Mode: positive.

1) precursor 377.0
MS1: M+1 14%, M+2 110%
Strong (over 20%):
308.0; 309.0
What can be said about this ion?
Reads as inorganic or metal-containing ion. This scan alone may not settle the call. Confidence 0.78. RT 10.6 min. Energy setting: 35.

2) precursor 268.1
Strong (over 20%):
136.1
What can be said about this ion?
Composition C10H14N5O4+; not identified further. This scan alone may not settle the call. Confidence 0.91. RT 10.7 min. Energy setting: 35.

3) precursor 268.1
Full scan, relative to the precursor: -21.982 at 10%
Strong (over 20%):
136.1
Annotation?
Composition C10H14N5O4+; not identified further. Confidence 0.93. RT 10.7 min. Energy setting: 35.

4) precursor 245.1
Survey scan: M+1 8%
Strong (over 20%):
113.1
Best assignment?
Composition C9H13N2O6+; not identified further. This scan alone may not settle the call. RT 11.7 min. Energy setting: 35.

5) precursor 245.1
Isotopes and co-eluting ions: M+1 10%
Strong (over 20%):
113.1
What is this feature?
Composition C9H13N2O6+; not identified further. This scan alone may not settle the call. RT 11.7 min. Energy setting: 35.

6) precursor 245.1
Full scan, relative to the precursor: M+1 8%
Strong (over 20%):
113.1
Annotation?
Ion formula probably C9H13N2O6+. This scan alone may not settle the call. RT 11.8 min. Energy setting: 35.

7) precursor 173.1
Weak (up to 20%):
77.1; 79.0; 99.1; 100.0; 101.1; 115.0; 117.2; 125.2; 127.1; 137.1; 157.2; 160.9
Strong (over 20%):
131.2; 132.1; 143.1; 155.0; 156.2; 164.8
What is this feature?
Ion formula probably C8H17N2O2+. Another ion of the same compound would help confirm this. RT 11.9 min. Energy setting: 35.

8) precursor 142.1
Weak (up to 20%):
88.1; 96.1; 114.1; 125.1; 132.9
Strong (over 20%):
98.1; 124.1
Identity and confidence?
Composition C6H12N3O+; not identified further. This scan alone may not settle the call. RT 12.8 min. Energy setting: 35.

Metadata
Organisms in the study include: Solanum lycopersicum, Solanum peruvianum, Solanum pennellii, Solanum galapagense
Mass spectrometer: LTQ-FT (Thermo Fisher Scientific)
Run details: tissue: fruit; cultivar: LA3858; organism: Solanum peruvianum
Data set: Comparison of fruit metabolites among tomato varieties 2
